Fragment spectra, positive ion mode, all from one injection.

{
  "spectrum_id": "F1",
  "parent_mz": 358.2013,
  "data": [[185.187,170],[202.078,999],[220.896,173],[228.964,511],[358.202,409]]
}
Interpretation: Best ion formula, uncertain: C21H28NO4+. This scan alone may not settle the call. Observed at 11.2 min. CE 23.

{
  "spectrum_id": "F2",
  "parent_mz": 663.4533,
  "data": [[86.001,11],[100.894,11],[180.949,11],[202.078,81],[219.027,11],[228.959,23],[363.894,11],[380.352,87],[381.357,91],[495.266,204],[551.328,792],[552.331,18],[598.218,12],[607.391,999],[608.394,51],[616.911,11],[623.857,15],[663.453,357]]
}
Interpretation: [M+H]+ of C42H63O4P, probably Tris(2,4-di-tert-butylphenyl)phosphate, CC(C)(C)c1ccc(OP(=O)(Oc2ccc(C(C)(C)C)cc2C(C)(C)C)Oc2ccc(C(C)(C)C)cc2C(C)(C)C)c(C(C)(C)C)c1. Class: Organic phosphoric acids and derivatives. Observed at 11.2 min. CE 23.
Structure candidates for C42H63O4P [M+H]+, most likely first: Tris(2,4-di-tert-butylphenyl)phosphate, CC(C)(C)c1ccc(OP(=O)(Oc2ccc(C(C)(C)C)cc2C(C)(C)C)Oc2ccc(C(C)(C)C)cc2C(C)(C)C)c(C(C)(C)C)c1, p=0.78; not listed, p=0.22
Assigned peaks: 495.266 C30H40O4P+; 551.328 C34H48O4P+; 607.391 C38H56O4P+ (C4H8 lost); 663.453 C42H64O4P+ precursor

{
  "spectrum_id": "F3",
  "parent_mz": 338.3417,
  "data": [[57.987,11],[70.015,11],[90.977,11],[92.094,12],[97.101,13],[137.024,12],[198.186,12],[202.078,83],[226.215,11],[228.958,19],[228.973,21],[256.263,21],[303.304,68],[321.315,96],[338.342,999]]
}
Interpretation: A weak lead: FA 22:1 amide, C22H43NO, [M+H]+. This scan alone may not settle the call. Observed at 11.3 min. CE 23.
Assigned peaks: 97.101 C7H13+; 198.186 C12H24NO+; 256.263 C16H34NO+ (C6H10 lost); 303.304 C22H39+ (H2O + NH3 lost); 321.315 C22H41O+ (NH3 lost); 338.342 C22H44NO+ precursor

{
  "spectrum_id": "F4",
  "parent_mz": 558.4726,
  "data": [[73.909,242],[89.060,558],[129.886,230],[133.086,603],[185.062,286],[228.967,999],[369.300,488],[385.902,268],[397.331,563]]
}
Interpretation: The ion is C32H64NO6+. Class: Glycerolipids. Observed at 11.3 min. CE 23.
Assigned peaks: 369.300 C22H41O4+; 397.331 C24H45O4+

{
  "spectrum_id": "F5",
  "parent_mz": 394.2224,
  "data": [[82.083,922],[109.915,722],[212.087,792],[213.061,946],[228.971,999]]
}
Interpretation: Best ion formula, uncertain: C21H32NO6+. This scan alone may not settle the call. Observed at 11.3 min. CE 23.

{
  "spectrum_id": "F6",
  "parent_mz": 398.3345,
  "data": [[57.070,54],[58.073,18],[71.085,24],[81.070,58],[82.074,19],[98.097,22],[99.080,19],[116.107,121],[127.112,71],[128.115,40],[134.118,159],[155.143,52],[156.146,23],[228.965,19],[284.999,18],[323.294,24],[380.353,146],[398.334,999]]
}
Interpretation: The ion is C24H45O4+. What was isolated is the M+1 isotope of that ion. Observed at 11.3 min. CE 23.

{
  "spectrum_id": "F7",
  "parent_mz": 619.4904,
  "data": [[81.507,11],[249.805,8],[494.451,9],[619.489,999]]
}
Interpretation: The ion is C36H68NaO6+. This ion alone may not settle the call. Observed at 11.3 min. CE 23.

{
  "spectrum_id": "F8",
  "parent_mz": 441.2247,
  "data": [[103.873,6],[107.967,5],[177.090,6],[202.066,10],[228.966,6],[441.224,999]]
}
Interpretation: Best ion formula, uncertain: C24H34NaO6+. This ion alone may not settle the call. Observed at 11.3 min. CE 23.

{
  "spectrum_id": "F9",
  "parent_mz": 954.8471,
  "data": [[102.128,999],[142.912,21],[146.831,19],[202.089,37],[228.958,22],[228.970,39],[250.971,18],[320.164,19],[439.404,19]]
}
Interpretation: Best ion formula, uncertain: C61H112NO6+. Observed at 11.3 min. CE 23.

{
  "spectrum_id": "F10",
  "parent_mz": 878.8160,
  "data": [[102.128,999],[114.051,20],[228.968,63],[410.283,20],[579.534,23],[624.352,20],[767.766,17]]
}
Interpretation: The ion is C55H108NO6+. Class: Glycerolipids. This scan alone may not settle the call. Observed at 11.3 min. CE 23.

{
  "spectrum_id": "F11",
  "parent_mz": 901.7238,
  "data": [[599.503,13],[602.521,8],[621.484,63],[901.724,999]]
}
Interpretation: Best ion formula, uncertain: C57H98NaO6+. Observed at 11.4 min. CE 23.
Assigned peaks: 599.503 C39H67O4+; 621.484 C39H66NaO4+; 901.724 C57H98NaO6+ precursor

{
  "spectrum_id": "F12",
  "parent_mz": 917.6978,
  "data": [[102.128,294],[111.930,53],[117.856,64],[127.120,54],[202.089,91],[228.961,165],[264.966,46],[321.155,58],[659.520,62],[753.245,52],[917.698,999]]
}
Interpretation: The ion is C57H98KO6+. This ion alone may not settle the call. Observed at 11.4 min. CE 23.

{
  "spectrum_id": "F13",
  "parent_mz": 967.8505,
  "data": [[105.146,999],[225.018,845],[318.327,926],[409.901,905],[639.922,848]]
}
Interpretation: Best ion formula, uncertain: C62H112NO6+. What was isolated is the M+1 isotope of that ion. Observed at 11.4 min. CE 23.

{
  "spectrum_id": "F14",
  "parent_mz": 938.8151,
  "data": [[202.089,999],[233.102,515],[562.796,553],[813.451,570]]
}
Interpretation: Best ion formula, uncertain: C60H108NO6+. Much of the strong signal is not assigned to this ion. Observed at 11.4 min. CE 23.

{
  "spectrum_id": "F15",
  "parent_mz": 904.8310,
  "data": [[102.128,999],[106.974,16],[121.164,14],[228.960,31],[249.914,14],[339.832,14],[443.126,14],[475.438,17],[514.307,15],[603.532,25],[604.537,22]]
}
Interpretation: Best ion formula, uncertain: C57H110NO6+. Class: Glycerolipids. Observed at 11.4 min. CE 23.

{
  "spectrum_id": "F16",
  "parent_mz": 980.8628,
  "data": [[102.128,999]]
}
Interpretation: Best ion formula, uncertain: C63H114NO6+. This scan alone may not settle the call. Observed at 11.4 min. CE 23.

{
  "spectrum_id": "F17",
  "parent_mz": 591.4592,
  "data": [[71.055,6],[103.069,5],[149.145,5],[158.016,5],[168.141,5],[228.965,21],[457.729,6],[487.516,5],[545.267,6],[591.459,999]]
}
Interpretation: The ion is C34H64NaO6+. This ion alone may not settle the call. Observed at 11.4 min. CE 23.

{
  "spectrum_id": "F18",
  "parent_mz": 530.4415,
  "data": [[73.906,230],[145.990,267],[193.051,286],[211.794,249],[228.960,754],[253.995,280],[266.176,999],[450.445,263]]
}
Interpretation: Best ion formula, uncertain: C30H60NO6+. This scan alone may not settle the call. Observed at 11.5 min. CE 23.

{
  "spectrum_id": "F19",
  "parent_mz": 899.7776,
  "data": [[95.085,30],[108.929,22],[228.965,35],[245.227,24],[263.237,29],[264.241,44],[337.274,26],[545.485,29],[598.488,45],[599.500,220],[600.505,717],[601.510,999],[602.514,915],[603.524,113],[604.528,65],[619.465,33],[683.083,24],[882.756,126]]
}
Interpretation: Best ion formula, uncertain: C56H103N2O6+. This ion alone may not settle the call. Observed at 11.5 min. CE 23.
Assigned peaks: 599.500 C34H67N2O6+; 602.514 C38H68NO4+; 604.528 C38H70NO4+; 882.756 C56H100NO6+ (NH3 lost)

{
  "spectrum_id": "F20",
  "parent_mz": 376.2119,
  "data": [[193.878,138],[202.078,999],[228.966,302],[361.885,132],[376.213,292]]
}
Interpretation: Best ion formula, uncertain: C21H30NO5+. This scan alone may not settle the call. Observed at 11.5 min. CE 23.
Assigned peaks: 202.078 C16H10+•; 376.213 C21H30NO5+ precursor

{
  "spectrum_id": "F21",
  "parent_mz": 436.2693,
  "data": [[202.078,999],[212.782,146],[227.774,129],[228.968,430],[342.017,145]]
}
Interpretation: Best ion formula, uncertain: C24H38NO6+. Observed at 11.5 min. CE 23.
Structure candidates for C24H34O6 [M+NH4]+, most likely first: COCC(Cc1ccc(OC)c(OC)c1)C(COC)Cc1ccc(OC)c(OC)c1, p=0.11; not listed, p=0.89
Assigned peaks: 202.078 C16H10+•

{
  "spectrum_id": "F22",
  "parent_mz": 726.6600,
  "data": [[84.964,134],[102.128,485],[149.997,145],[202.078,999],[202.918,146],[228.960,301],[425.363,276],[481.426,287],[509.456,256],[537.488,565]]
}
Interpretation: The ion is C44H88NO6+. Class: Glycerolipids. Observed at 11.5 min. CE 23.
Assigned peaks: 425.363 C26H49O4+; 481.426 C30H57O4+; 509.456 C32H61O4+; 537.488 C34H65O4+

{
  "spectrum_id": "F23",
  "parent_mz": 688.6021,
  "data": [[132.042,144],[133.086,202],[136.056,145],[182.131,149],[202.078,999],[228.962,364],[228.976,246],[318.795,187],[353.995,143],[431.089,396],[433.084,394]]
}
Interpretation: Best ion formula, uncertain: C47H78NO2+. This ion alone may not settle the call. Much of the strong signal is not assigned to this ion. Observed at 11.5 min. CE 23.

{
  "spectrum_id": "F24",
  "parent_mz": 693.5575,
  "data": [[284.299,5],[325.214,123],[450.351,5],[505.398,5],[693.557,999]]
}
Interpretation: Probably CE 20:5, C47H74O2, as [M+Na]+. This scan alone may not settle the call. Observed at 11.5 min. CE 23.
Assigned peaks: 325.214 C20H30NaO2+; 693.557 C47H74NaO2+ precursor

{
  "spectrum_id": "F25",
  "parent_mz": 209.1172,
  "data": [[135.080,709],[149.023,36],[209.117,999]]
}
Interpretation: Ion C12H17O3+, likely [M+H]+ of C12H16O3; structure open. Observed at 11.6 min. CE 23.
Assigned peaks: 135.080 C9H11O+ (C3H6O2 lost); 209.117 C12H17O3+ precursor

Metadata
Organism or sample type: Homo sapiens
Instrument: Thermo Orbitrap Exploris 240
Sample metadata: strain: HFF-hTERT fibroblasts; material: cultured fibroblast cells; time: 24 hours post infection; treatment: mock infection; infection status: Uninfected; sample source: Primary human fibroblast cells (HFF)
Study: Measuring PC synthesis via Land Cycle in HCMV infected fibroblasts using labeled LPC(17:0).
